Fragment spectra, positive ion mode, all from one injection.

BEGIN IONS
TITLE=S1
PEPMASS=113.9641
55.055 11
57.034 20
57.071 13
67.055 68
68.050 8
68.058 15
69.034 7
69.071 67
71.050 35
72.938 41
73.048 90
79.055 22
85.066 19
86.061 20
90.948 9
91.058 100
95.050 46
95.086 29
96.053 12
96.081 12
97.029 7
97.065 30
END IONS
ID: Formula: undetermined. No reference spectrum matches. It comes off at 544 s.

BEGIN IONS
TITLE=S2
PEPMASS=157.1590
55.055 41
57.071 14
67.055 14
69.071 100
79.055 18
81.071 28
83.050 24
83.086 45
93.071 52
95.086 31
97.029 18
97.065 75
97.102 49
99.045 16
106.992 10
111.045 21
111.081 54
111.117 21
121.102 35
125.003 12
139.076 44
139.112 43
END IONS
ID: C10H21O+; most likely C10H20O as [M+H]+. No structure assigned. It comes off at 544 s.

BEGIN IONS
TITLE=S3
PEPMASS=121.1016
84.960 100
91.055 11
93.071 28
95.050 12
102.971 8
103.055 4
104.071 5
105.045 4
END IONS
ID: Ion formula C9H13+; adduct and structure open. This ion alone may not settle the call. Some main peaks are unassigned, so the spectrum may be mixed. It comes off at 546 s.

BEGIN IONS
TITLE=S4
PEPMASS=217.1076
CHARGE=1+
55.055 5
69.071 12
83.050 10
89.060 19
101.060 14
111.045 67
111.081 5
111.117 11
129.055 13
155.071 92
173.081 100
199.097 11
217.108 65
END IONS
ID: Tentatively Lactone G (AA-DEG), O=C1CCCCC(=O)OCCOCCO1 (C10H16O5, [M+H]+). (p = 0.61). It comes off at 546 s.
Annotated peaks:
- 217.108 = C10H17O5+ (precursor)
- 199.097 = C10H15O4+
- 173.081 = C8H13O4+
- 155.071 = C8H11O3+
- 129.055 = C6H9O3+
- 111.117 = C8H15+
- 111.081 = C7H11O+
- 111.045 = C6H7O2+
- 101.060 = C5H9O2+
- 89.060 = C4H9O2+
- 83.050 = C5H7O+
- 69.071 = C5H9+
- 55.055 = C4H7+
Structure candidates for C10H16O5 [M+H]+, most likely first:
- 0.61 Lactone G (AA-DEG), O=C1CCCCC(=O)OCCOCCO1
- 0.39 other

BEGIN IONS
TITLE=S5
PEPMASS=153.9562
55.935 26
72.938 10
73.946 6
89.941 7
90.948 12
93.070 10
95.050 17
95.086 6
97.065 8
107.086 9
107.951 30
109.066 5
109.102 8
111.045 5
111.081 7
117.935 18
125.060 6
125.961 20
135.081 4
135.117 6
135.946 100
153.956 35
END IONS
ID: Probably not a sample metabolite as such: iron adduct ion, FeC2H5NO2Na+. (p = 0.97). It comes off at 547 s.

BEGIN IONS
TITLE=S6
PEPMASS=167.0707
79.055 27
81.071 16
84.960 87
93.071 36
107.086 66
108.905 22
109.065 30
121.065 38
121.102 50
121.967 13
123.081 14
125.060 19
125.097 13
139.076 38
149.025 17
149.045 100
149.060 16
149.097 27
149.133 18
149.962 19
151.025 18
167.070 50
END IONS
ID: C9H11O3+; most likely C9H10O3 as [M+H]+. No structure assigned. It comes off at 547 s.

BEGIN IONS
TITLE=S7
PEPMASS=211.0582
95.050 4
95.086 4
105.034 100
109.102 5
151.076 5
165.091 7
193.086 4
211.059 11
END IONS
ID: Ion formula probably C8H12NaO5+. This ion alone may not settle the call. (p = 0.58). It comes off at 547 s.
Annotated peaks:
- 211.059 = C8H12NaO5+ (precursor)
- 105.034 = C7H5O+
- 95.050 = C6H7O+

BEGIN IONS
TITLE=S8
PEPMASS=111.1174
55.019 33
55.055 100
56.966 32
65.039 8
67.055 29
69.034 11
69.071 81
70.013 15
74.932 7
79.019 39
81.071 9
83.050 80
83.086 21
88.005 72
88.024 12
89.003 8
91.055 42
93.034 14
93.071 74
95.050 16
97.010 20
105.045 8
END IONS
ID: Ion formula C8H15+; adduct and structure open. It comes off at 547 s.

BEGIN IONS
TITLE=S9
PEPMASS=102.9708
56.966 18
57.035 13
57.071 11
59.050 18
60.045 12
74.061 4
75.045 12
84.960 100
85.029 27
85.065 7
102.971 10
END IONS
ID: Neutral losses: H2O to 84.960, CH2O2 to 56.966. Formula: undetermined. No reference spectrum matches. It comes off at 548 s.

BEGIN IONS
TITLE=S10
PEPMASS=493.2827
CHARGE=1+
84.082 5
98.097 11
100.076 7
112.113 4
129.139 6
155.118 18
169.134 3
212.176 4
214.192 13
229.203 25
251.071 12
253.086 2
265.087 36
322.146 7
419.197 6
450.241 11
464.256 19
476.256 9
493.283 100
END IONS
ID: [M+H]+ of C28H36N4O4; a weak lead is O=C1C2c3cc(ccc3OC2c2ccc(O)cc2)C2CC(O)=NCCCN1CCCCNCCCN2 or something close to it. (p = 0.52). It comes off at 548 s.
Annotated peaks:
- 493.283 = C28H37N4O4+ (precursor)
- 476.256 = C28H34N3O4+
- 464.256 = C27H34N3O4+
- 450.241 = C26H32N3O4+
- 419.197 = C25H27N2O4+
- 322.146 = C20H20NO3+
- 265.087 = C17H13O3+
- 229.203 = C11H25N4O+
- 214.192 = C11H24N3O+
- 212.176 = C11H22N3O+
- 169.134 = C9H17N2O+
- 155.118 = C8H15N2O+
- 129.139 = C7H17N2+
- 112.113 = C7H14N+
- 100.076 = C5H10NO+
- 98.097 = C6H12N+
- 84.082 = C5H10N+
Structure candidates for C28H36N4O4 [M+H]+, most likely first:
- 0.35 O=C1C2c3cc(ccc3OC2c2ccc(O)cc2)C2CC(O)=NCCCN1CCCCNCCCN2
- 0.12 O=C1CC2NCCCNCCCCN(CCCN1)C(=O)C=Cc1ccc(O)c(c1)Oc1ccc2cc1
- 0.11 O=C1CC2NCCCNCCCCN(CCCN1)C(=O)C1c3c(cccc32)OC1c1ccc(O)cc1
- 0.06 O=C1CC2NCCCCNCCCN(CCCN1)C(=O)C1c3cc2ccc3OC1c1ccc(O)cc1
- 0.36 other

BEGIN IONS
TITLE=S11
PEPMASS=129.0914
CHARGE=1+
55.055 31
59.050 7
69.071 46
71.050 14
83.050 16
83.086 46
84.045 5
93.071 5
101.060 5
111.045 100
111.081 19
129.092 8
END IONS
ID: C7H13O2+; most likely C7H12O2 as [M+H]+. No structure assigned. (p = 0.88). It comes off at 549 s.
Annotated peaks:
- 129.092 = C7H13O2+ (precursor)
- 111.081 = C7H11O+
- 101.060 = C5H9O2+
- 93.071 = C7H9+
- 83.086 = C6H11+
- 83.050 = C5H7O+
- 71.050 = C4H7O+
- 69.071 = C5H9+
- 59.050 = C3H7O+
- 55.055 = C4H7+

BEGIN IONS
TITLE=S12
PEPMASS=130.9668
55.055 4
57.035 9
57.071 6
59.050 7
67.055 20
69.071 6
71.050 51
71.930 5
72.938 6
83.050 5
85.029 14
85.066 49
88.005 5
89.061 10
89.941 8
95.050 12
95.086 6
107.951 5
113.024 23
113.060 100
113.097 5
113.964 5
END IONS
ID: Formula: undetermined. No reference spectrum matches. It comes off at 549 s.

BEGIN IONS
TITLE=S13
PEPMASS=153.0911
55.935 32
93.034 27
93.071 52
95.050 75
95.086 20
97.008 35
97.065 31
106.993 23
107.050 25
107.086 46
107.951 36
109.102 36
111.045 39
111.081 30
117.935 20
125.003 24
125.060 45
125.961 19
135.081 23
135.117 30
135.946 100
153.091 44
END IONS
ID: Ion formula C9H13O2+; adduct and structure open. (p = 0.99). It comes off at 551 s.
Annotated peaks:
- 153.091 = C9H13O2+ (precursor)
- 135.081 = C9H11O+
- 125.060 = C7H9O2+
- 111.081 = C7H11O+
- 111.045 = C6H7O2+
- 109.102 = C8H13+
- 107.086 = C8H11+
- 107.050 = C7H7O+
- 97.065 = C6H9O+
- 95.086 = C7H11+
- 95.050 = C6H7O+
- 93.071 = C7H9+
- 93.034 = C6H5O+

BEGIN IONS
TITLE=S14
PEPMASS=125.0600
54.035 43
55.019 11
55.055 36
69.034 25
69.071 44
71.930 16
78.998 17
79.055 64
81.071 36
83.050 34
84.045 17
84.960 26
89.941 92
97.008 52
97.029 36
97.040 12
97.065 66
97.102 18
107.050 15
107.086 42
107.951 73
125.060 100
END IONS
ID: Ion formula C7H9O2+; adduct and structure open. Possibly formed in the source. It comes off at 552 s.

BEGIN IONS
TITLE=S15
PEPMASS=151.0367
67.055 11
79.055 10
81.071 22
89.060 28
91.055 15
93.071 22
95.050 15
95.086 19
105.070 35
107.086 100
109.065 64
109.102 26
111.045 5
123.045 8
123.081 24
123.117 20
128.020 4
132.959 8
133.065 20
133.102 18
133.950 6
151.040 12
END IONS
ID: Ion formula probably C8H7O3+. Some main peaks are unassigned, so the spectrum may be mixed. It comes off at 552 s.

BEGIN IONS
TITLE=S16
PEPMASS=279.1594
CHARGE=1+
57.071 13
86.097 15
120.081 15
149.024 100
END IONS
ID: Fragments with one fitting formula: 120.081 C8H10N+, 86.097 C5H12N+, 57.071 C4H9+. Formula: undetermined. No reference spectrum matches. It comes off at 552 s.

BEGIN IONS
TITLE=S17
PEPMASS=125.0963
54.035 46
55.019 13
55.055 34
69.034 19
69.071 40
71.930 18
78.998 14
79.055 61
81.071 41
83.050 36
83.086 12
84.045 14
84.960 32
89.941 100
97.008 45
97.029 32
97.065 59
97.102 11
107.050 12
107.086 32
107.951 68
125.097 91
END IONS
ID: Ion formula probably C8H13O+. It comes off at 552 s.

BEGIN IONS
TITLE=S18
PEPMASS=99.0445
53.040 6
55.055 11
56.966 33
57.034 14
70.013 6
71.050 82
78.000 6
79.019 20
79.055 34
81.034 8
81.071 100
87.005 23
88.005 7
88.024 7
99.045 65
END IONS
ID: Ion formula probably C5H7O2+. It comes off at 552 s.

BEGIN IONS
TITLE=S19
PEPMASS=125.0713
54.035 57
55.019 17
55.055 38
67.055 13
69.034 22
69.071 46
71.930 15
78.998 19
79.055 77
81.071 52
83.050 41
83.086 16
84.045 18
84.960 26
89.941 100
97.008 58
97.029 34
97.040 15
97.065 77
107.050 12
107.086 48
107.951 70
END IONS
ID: Ion formula probably C6H9N2O+. The call may need more than this one scan. It comes off at 553 s.

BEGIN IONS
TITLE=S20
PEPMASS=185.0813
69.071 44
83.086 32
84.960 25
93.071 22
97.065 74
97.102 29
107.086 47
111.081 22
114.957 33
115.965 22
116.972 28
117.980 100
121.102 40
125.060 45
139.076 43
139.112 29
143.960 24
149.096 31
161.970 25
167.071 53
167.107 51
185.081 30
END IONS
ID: Ion formula C9H13O4+; adduct and structure open. (p = 0.97). It comes off at 553 s.
Annotated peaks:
- 185.081 = C9H13O4+ (precursor)
- 167.071 = C9H11O3+
- 139.076 = C8H11O2+
- 125.060 = C7H9O2+
- 111.081 = C7H11O+
- 107.086 = C8H11+
- 97.102 = C7H13+
- 97.065 = C6H9O+
- 93.071 = C7H9+
- 83.086 = C6H11+
- 69.071 = C5H9+
Structure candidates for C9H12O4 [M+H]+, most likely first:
- 0.15 Asperochrin C, CC(=O)CC1=CC(O)C(C)OC1=O
- 0.09 Aspiketolactonol, CC(=O)CC1=CC(C(C)O)OC1=O
- 0.76 other

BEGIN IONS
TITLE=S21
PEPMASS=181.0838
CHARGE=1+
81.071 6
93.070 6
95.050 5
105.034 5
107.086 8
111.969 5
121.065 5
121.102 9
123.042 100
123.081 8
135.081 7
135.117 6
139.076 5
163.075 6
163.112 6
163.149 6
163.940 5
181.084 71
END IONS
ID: Ion formula probably C8H14NaO3+. (p = 0.64). It comes off at 554 s.
Annotated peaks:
- 181.084 = C8H14NaO3+ (precursor)
- 139.076 = C8H11O2+
- 123.081 = C8H11O+
- 123.042 = C5H8NaO2+
- 121.065 = C8H9O+
- 107.086 = C8H11+
- 95.050 = C6H7O+
- 93.070 = C7H9+
- 81.071 = C6H9+
Structure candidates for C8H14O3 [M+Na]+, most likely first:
- 0.27 1-hydroxypropyl 2-methylbut-2-enoate, CC=C(C)C(=O)OC(O)CC
- 0.12 1-hydroxypropyl 3-methylbut-2-enoate, CCC(O)OC(=O)C=C(C)C
- 0.61 other

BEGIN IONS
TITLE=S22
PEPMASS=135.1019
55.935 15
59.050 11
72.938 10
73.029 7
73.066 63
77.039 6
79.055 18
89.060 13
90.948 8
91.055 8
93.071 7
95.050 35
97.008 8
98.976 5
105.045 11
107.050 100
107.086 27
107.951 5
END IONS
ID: C6H15O3+; most likely C6H14O3 as [M+H]+. No structure assigned. Some main peaks are unassigned, so the spectrum may be mixed. It comes off at 554 s.

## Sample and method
Source given for the study: C57BL/6
Mass spectrometer: Q-Exactive
Study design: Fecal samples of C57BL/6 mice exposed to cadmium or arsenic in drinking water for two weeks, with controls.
Method: nanoLC Q-Exactive positive DDA
Study: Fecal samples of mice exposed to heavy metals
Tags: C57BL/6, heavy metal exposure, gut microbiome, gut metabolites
